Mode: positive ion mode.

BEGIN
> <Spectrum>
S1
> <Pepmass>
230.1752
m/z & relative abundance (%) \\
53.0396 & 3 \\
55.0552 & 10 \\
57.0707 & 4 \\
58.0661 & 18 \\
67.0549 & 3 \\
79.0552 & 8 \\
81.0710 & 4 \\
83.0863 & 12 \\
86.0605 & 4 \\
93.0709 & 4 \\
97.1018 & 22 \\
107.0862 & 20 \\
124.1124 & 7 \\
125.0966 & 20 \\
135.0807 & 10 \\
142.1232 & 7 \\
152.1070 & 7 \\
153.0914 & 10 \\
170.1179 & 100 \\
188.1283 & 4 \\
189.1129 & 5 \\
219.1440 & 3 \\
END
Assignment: C12H24NO3+; most likely C12H23NO3 as [M+H]+. No structure assigned. Likely class: Fatty Acyls. Confidence 0.78. It comes off at 617 s. CE 40.
Peaks:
  m/z 55.0552 C4H7+
  m/z 57.0707 C4H9+
  m/z 58.0661 C3H8N+
  m/z 79.0552 C6H7+
  m/z 81.0710 C6H9+
  m/z 83.0863 C6H11+
  m/z 97.1018 C7H13+
  m/z 107.0862 C8H11+
  m/z 124.1124 C8H14N+
  m/z 125.0966 C8H13O+
  m/z 135.0807 C9H11O+ loss of C3H13NO2
  m/z 142.1232 C8H16NO+ loss of C4H8O2
  m/z 152.1070 C9H14NO+ loss of C3H10O2
  m/z 153.0914 C9H13O2+ loss of C3H11NO
  m/z 170.1179 C9H16NO2+ loss of C3H8O

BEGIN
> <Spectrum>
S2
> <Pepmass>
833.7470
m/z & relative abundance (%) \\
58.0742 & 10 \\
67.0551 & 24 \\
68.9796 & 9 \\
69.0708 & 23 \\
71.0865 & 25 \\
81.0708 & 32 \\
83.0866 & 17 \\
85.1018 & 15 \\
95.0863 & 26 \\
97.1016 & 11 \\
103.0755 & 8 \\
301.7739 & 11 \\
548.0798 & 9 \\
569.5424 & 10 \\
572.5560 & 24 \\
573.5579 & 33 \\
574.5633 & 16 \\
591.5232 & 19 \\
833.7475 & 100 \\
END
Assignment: Low-mass fragments fit 103.0755 C5H11O2+, 97.1016 C7H13+, 95.0863 C7H11+, 85.1018 C6H13+, 81.0708 C6H9+. It comes off at 628 s. CE 40.

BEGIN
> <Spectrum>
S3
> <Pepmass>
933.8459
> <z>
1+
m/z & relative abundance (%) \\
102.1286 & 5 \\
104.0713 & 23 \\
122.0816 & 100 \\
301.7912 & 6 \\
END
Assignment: Low-mass fragments fit 122.0816 C4H12NO3+, 104.0713 C4H10NO2+. It comes off at 629 s. CE 40.

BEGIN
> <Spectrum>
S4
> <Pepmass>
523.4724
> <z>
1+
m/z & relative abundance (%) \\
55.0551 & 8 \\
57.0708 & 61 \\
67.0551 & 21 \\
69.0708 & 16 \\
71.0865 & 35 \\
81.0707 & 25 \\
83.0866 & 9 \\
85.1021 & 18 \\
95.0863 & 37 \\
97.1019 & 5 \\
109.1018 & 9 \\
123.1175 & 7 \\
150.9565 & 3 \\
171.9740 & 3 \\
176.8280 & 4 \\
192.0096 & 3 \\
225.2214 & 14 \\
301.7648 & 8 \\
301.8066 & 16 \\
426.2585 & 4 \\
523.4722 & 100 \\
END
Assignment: Low-mass fragments fit 123.1175 C9H15+, 109.1018 C8H13+, 97.1019 C7H13+, 95.0863 C7H11+, 85.1021 C6H13+, 81.0707 C6H9+, 69.0708 C5H9+, 67.0551 C5H7+, 55.0551 C4H7+. It comes off at 630 s. CE 40.

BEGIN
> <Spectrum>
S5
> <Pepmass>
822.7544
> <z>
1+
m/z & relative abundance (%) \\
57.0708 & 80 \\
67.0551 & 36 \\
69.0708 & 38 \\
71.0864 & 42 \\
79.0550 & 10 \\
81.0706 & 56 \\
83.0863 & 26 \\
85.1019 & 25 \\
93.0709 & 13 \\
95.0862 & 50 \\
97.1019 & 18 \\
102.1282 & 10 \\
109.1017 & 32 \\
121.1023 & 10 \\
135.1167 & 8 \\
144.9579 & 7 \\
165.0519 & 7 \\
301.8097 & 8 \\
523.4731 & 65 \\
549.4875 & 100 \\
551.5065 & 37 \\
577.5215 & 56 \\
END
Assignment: Ion formula C51H100NO6+; adduct and structure open. Likely class: Glycerolipids. Confidence 1.00. It comes off at 632 s. CE 40.
Peaks:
  m/z 57.0708 C4H9+
  m/z 67.0551 C5H7+
  m/z 69.0708 C5H9+
  m/z 71.0864 C5H11+
  m/z 79.0550 C6H7+
  m/z 81.0706 C6H9+
  m/z 83.0863 C6H11+
  m/z 85.1019 C6H13+
  m/z 93.0709 C7H9+
  m/z 95.0862 C7H11+
  m/z 97.1019 C7H13+
  m/z 109.1017 C8H13+
  m/z 121.1023 C9H13+
  m/z 135.1167 C10H15+
  m/z 551.5065 C35H67O4+
  m/z 577.5215 C37H69O4+

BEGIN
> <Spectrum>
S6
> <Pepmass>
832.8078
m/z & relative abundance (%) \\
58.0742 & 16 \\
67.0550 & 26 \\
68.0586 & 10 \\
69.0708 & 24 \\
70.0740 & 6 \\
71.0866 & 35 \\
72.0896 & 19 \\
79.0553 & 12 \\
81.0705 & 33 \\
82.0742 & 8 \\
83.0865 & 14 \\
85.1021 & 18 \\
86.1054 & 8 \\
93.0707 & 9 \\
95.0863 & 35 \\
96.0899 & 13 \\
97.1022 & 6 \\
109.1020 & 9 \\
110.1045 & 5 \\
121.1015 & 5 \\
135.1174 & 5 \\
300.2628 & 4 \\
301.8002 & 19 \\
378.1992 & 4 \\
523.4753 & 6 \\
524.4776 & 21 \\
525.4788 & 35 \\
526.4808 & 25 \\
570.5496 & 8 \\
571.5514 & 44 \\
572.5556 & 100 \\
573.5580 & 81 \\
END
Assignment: Low-mass fragments fit 135.1174 C10H15+, 121.1015 C9H13+, 109.1020 C8H13+, 97.1022 C7H13+, 95.0863 C7H11+, 93.0707 C7H9+, 85.1021 C6H13+, 83.0865 C6H11+, 81.0705 C6H9+, 69.0708 C5H9+, 67.0550 C5H7+. It comes off at 633 s. CE 40.

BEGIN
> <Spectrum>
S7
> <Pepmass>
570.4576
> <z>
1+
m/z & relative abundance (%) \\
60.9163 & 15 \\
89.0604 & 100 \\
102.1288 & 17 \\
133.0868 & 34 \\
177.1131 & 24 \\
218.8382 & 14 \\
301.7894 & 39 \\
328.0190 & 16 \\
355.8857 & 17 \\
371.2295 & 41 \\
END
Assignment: C29H64NO9+; most likely C29H60O9 as [M+NH4]+. No structure assigned. Likely class: Organooxygen compounds. Confidence 0.89. It comes off at 639 s. CE 40.
Peaks:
  m/z 89.0604 C4H9O2+
  m/z 133.0868 C6H13O3+
  m/z 177.1131 C8H17O4+
  m/z 371.2295 C16H35O9+
Candidates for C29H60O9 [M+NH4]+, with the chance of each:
  CCCCCCCCCCCC(C)OCCOCCOCCOCCOCCOCCOCCOCCO (0.26)
  CCCCCCCCCCCCCOCCOCCOCCOCCOCCOCCOCCOCCO (0.14)
  CCCCCCCCCCC(CC)OCCOCCOCCOCCOCCOCCOCCOCCO (in silico) (0.04)
  CCCCCCC(CCCCCC)OCCOCCOCCOCCOCCOCCOCCOCCO (in silico) (0.03)
  other (0.53)

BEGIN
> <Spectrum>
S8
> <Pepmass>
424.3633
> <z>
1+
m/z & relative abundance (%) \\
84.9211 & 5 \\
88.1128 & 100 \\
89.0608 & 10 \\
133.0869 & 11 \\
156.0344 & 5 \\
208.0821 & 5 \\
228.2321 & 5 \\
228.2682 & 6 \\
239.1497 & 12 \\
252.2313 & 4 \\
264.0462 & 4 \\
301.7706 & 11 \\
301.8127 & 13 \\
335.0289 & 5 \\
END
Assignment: Best ion formula, uncertain: C22H50NO6+. Likely class: Organooxygen compounds. A better scan would help confirm this. Confidence 0.85. It comes off at 642 s. CE 40.
Peaks:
  m/z 239.1497 C10H23O6+

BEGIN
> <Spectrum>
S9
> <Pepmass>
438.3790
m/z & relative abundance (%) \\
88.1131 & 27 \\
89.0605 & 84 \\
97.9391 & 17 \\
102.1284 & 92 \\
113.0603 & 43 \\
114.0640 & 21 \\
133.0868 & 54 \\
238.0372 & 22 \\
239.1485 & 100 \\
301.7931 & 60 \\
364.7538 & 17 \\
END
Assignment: Best ion formula, uncertain: C23H52NO6+. Likely class: Organooxygen compounds. Confidence 0.75. It comes off at 643 s. CE 40.
Peaks:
  m/z 113.0603 C6H9O2+

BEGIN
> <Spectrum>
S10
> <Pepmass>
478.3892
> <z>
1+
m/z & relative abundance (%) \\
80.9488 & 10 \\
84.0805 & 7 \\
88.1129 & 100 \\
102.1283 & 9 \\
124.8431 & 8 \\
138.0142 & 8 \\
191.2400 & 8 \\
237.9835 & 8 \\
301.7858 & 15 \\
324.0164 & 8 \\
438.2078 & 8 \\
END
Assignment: Best ion formula, uncertain: C29H52NO4+. Likely class: Steroids and steroid derivatives. Confidence 0.74. It comes off at 644 s. CE 40.
Peaks:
  m/z 84.0805 C5H10N+
  m/z 88.1129 C5H14N+
  m/z 102.1283 C6H16N+

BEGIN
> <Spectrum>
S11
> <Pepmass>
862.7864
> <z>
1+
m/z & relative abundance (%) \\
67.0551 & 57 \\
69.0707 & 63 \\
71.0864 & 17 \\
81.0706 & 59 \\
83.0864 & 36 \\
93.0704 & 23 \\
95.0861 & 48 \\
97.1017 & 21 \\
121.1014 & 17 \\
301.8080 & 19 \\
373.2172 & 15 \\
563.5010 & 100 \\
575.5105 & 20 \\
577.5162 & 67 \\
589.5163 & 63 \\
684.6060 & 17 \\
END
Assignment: Ion formula C54H104NO6+; adduct and structure open. Likely class: Glycerolipids. Confidence 0.99. It comes off at 645 s. CE 40.
Peaks:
  m/z 67.0551 C5H7+
  m/z 69.0707 C5H9+
  m/z 71.0864 C5H11+
  m/z 81.0706 C6H9+
  m/z 83.0864 C6H11+
  m/z 93.0704 C7H9+
  m/z 95.0861 C7H11+
  m/z 97.1017 C7H13+
  m/z 121.1014 C9H13+

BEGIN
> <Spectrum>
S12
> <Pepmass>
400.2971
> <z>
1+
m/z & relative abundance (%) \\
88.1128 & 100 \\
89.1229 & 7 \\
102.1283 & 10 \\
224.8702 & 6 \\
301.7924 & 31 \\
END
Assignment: Low-mass fragments fit 102.1283 C6H16N+, 88.1128 C5H14N+. It comes off at 651 s. CE 40.

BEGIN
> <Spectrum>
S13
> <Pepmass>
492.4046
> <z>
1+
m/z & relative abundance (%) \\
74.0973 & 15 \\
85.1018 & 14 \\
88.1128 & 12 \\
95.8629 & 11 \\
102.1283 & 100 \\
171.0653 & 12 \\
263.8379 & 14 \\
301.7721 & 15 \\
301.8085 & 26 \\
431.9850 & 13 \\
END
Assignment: Best ion formula, uncertain: C30H54NO4+. A better scan would help confirm this. Confidence 0.72. It comes off at 652 s. CE 40.
Peaks:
  m/z 85.1018 C6H13+

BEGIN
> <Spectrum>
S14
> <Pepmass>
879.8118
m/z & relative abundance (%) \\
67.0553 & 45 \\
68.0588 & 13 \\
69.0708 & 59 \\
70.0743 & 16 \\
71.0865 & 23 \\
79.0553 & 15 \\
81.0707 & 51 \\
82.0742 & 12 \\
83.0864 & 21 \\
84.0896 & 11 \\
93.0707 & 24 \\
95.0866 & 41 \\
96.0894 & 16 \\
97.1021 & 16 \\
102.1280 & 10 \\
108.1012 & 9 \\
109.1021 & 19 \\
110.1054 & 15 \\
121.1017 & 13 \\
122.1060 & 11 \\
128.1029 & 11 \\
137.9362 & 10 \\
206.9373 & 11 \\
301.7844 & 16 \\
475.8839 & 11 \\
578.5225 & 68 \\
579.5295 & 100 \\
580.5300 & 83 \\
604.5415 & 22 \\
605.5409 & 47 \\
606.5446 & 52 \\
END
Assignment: Ion formula C54H107N2O6+; adduct and structure open. Another ion of the same compound would help confirm this. It comes off at 658 s. CE 40.

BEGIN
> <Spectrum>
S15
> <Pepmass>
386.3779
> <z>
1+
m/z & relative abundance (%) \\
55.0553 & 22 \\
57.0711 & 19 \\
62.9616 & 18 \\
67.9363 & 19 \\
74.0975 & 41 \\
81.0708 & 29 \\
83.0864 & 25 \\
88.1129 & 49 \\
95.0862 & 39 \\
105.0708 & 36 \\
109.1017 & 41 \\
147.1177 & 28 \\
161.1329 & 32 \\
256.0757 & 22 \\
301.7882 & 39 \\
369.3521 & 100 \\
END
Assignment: Best ion formula, uncertain: C27H48N+. Confidence 0.80. It comes off at 660 s. CE 40.
Peaks:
  m/z 55.0553 C4H7+
  m/z 57.0711 C4H9+
  m/z 74.0975 C4H12N+
  m/z 81.0708 C6H9+
  m/z 83.0864 C6H11+
  m/z 88.1129 C5H14N+
  m/z 95.0862 C7H11+
  m/z 105.0708 C8H9+
  m/z 109.1017 C8H13+
  m/z 147.1177 C11H15+
  m/z 161.1329 C12H17+
Candidates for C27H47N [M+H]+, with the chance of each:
  CC(C)CCCC(C)C1CCC2C3CC=C4CC(N)CCC4(C)C3CCC12C (0.34)
  CC(C)CCCC(C)C1CCC2C3CCC4CC(N)C=CC4(C)C3CCC12C (0.07)
  CC(C)CCCC(C)C1CCC2C3CCC4CC5NC5CC4(C)C3CCC12C (0.07)
  CC(C)CCCC(C)C1CCC2C3CC(N)C45CC4CCC5(C)C3CCC12C (0.05)
  other (0.47)

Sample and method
Instrument: Thermo Q Exactive HF hybrid Orbitrap
Sample: run type: blank
Project: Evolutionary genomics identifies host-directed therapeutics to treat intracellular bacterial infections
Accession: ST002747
